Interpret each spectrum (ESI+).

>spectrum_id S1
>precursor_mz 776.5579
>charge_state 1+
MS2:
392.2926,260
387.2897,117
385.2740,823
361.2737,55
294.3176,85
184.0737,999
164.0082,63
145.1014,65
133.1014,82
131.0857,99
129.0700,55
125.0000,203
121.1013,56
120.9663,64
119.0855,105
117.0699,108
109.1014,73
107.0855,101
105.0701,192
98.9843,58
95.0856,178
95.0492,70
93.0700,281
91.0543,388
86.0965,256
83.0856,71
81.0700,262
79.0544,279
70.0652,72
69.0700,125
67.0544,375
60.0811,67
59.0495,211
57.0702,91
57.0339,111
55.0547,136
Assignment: Best ion formula, uncertain: C45H79NO7P+. Likely class: Glycerophospholipids. (p = 0.85). Eluted at 271 s.

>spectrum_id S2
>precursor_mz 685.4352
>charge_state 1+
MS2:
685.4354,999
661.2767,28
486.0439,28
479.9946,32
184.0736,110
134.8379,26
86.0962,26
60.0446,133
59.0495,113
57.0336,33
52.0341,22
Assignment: Fragments with one fitting formula: 86.0962 C5H12N+, 60.0446 C2H6NO+, 59.0495 C3H7O+, 57.0336 C3H5O+. Eluted at 276 s.

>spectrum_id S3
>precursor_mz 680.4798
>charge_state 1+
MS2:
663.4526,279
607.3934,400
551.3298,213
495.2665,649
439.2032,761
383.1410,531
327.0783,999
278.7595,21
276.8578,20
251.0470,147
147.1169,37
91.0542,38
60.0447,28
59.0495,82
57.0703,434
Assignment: Neutral losses: NH3 to 663.4526. Fragment formulas: 495.2665 C30H40O4P+, 439.2032 C26H32O4P+, 383.1410 C22H24O4P+, 327.0783 C18H16O4P+. Likely Tris(2,4-di-tert-butylphenyl)phosphate, CC(C)(C)c1ccc(OP(=O)(Oc2ccc(C(C)(C)C)cc2C(C)(C)C)Oc2ccc(C(C)(C)C)cc2C(C)(C)C)c(C(C)(C)C)c1 (C42H63O4P, [M+NH4]+). (p = 0.72). Eluted at 276 s.
Chance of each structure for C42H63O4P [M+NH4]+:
- Tris(2,4-di-tert-butylphenyl)phosphate, CC(C)(C)c1ccc(OP(=O)(Oc2ccc(C(C)(C)C)cc2C(C)(C)C)Oc2ccc(C(C)(C)C)cc2C(C)(C)C)c(C(C)(C)C)c1 (72%)
- not listed (28%)

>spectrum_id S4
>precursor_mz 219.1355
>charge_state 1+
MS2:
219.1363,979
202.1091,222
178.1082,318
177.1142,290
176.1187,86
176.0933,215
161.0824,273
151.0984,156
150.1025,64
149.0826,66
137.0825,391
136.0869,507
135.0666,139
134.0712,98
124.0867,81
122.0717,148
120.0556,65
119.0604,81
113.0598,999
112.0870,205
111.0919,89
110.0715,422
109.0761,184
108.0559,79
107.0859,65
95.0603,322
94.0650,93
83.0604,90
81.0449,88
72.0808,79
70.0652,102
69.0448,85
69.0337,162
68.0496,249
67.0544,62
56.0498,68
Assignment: Neutral losses: NH3 to 202.1091. Best ion formula, uncertain: C10H15N6+. (p = 0.57). Eluted at 276 s.

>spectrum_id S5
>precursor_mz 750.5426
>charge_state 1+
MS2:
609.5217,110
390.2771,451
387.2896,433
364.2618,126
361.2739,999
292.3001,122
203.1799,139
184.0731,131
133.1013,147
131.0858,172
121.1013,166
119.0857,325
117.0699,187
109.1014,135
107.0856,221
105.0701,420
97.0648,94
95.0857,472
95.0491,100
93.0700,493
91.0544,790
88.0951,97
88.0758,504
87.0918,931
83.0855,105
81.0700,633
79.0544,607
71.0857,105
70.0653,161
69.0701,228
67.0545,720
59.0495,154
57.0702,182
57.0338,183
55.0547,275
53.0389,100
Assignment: Neutral losses: C2H8NO4P to 609.5217. Best ion formula, uncertain: C41H78NNaO7P+. This ion alone may not settle the call. (p = 0.89). Eluted at 277 s.

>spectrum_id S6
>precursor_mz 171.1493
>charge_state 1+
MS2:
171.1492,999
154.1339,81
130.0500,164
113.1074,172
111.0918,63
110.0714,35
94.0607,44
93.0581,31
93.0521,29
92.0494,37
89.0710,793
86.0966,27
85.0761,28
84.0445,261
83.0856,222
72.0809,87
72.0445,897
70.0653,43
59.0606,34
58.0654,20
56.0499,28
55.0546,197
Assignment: Likely formula C9H18N2O ([M+H]+, ion C9H19N2O+). (p = 0.87). Eluted at 280 s.
Chance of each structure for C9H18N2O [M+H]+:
- 3-Cyclohexyl-1,1-dimethylurea, CN(C)C(=O)NC1CCCCC1 (27%)
- not listed (73%)

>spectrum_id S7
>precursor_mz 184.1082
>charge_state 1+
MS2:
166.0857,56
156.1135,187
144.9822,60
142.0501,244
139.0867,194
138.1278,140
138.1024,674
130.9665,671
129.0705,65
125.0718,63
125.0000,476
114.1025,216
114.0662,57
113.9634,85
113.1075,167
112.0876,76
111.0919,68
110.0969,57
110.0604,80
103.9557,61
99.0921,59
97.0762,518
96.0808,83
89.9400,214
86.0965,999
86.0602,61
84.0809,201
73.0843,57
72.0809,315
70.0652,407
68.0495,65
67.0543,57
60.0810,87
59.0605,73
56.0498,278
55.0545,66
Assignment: Neutral losses: CO to 156.1135, CH3NO to 139.0867, CH2O2 to 138.1024. Likely formula C8H13N3O2 ([M+H]+, ion C8H14N3O2+). (p = 0.72). Eluted at 283 s.
Chance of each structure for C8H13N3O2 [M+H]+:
- 2-(dimethylamino)-3-(1H-imidazol-5-yl)propanoic acid, CN(C)C(Cc1cnc[nH]1)C(=O)O (6%)
- 2-[2-(1H-imidazol-5-yl)ethylamino]propanoic acid, CC(NCCc1cnc[nH]1)C(=O)O (4%)
- not listed (90%)

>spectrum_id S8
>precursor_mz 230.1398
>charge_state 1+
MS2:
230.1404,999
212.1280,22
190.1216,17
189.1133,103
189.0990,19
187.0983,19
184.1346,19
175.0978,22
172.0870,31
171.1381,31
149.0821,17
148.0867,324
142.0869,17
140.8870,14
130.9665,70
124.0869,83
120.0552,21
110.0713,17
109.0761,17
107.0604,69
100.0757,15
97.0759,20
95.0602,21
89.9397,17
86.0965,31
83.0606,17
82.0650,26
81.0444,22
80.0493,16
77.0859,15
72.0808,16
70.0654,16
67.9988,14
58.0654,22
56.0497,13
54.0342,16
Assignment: Best ion formula, uncertain: C12H16N5+. (p = 0.75). Eluted at 283 s.

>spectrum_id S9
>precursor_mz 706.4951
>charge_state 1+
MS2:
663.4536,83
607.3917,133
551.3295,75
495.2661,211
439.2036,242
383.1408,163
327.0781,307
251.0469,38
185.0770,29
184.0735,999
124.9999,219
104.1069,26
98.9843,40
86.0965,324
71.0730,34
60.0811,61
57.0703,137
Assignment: Fragments with one fitting formula: 86.0965 C5H12N+, 60.0811 C3H10N+, 57.0703 C4H9+. Eluted at 284 s.

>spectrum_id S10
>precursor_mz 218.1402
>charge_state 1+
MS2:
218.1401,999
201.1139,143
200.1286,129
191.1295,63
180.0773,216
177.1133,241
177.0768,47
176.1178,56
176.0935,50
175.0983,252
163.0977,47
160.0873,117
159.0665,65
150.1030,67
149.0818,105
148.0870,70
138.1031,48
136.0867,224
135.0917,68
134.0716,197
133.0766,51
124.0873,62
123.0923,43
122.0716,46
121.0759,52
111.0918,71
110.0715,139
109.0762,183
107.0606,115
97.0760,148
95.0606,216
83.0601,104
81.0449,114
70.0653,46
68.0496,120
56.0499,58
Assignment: Neutral losses: NH3 to 201.1139, HCN to 191.1295, C3H6 to 176.0935, C3H9N to 159.0665. The ion is C11H16N5+. A better scan would help confirm this. (p = 0.93). Eluted at 284 s.

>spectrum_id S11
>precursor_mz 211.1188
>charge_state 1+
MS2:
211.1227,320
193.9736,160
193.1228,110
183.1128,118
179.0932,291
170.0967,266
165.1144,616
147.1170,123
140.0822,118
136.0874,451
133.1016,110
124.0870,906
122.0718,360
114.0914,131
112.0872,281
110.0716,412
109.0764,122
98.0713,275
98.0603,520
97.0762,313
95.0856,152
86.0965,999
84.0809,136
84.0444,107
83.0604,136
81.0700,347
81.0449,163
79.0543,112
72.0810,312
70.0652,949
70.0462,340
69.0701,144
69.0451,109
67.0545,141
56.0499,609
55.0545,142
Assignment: Neutral losses: CH4O to 179.0932, CH2O2 to 165.1144, C2H5NO2 to 136.0874. Fragments: 165.1144 C8H13N4+, 124.0870 C6H10N3+, 98.0603 C5H8NO+, 86.0965 C5H12N+, 70.0652 C4H8N+, 56.0499 C3H6N+. Best ion formula, uncertain: C9H15N4O2+. (p = 0.51). Eluted at 285 s.

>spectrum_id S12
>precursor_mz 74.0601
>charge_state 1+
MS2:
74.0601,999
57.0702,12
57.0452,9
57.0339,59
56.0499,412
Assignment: Neutral losses: NH3 to 57.0339, H2O to 56.0499. Main product ions: 57.0339 C3H5O+, 56.0499 C3H6N+. [M+H]+ of C3H7NO; best candidate, uncertain: Aminoacetone, CC(=O)CN. (p = 0.52). Eluted at 285 s.
Chance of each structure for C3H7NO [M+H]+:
- Aminoacetone, CC(=O)CN (52%)
- not listed (48%)

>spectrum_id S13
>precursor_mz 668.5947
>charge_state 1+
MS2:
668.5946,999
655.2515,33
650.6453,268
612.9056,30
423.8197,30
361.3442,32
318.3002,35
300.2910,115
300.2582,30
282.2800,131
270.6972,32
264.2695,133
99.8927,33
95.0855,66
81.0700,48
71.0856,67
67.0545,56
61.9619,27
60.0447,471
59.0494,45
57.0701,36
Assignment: A weak lead: Cer 42:3;O2, C42H79NO3, [M+Na]+. A better scan would help confirm this. (p = 0.68). Eluted at 286 s.

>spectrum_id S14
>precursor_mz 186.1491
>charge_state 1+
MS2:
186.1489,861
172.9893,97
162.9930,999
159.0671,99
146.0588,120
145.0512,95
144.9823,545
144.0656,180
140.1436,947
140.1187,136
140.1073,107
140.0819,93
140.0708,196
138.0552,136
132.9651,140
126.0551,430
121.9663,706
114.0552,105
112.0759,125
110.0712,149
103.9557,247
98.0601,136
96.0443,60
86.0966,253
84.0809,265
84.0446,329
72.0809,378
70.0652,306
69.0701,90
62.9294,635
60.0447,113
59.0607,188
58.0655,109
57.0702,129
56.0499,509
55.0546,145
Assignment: Neutral losses: CH2O2 to 140.1436, C2H6O to 140.1073. The ion is C10H20NO2+. Eluted at 286 s.

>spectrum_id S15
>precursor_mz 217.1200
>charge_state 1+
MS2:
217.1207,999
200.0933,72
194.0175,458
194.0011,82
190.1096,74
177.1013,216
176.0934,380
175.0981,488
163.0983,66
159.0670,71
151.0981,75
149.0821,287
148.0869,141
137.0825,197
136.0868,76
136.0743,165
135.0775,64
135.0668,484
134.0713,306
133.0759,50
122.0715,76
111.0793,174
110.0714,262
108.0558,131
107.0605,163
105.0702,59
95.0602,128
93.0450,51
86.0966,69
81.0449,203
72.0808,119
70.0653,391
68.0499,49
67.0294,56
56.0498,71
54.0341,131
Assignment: Neutral losses: NH3 to 200.0933, HCN to 190.1096. Best ion formula, uncertain: C10H13N6+. A better scan would help confirm this. (p = 0.74). Eluted at 287 s.

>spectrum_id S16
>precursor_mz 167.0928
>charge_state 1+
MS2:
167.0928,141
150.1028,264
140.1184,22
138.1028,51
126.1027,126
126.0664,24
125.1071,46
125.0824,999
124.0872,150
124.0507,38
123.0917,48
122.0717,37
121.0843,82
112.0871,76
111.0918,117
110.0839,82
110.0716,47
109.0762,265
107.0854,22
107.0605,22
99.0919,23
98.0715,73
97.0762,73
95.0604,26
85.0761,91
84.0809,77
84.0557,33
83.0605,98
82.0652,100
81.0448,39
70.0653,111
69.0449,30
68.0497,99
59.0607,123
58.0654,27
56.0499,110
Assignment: Neutral losses: C2H2O to 125.0824, HNCO to 124.0872. Peaks explained: 125.0824 C5H9N4+, 124.0872 C6H10N3+, 109.0762 C6H9N2+. Likely formula C7H10N4O ([M+H]+, ion C7H11N4O+). (p = 0.89). Eluted at 288 s.
Chance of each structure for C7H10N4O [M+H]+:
- CC(=O)Nc1nc(C)nc(C)n1 (in silico) (9%)
- CC(=O)Nc1nnc(C)c(C)n1 (in silico) (5%)
- N-(4-amino-2-methylpyrimidin-5-yl)acetamide, CC(=O)Nc1cnc(C)nc1N (4%)
- not listed (82%)

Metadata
Organism: Mus musculus
Acquired on: Q Exactive
Sample: time: 12 days post infection; setting: 5 cm from anus; health: healthy; method: reverse phase C8, positive ESI, Q Exactive Plus, ddMS2; material: large intestine tissue; treatment: uninfected control
Project: Mice GIMap Large-Intestine Positive
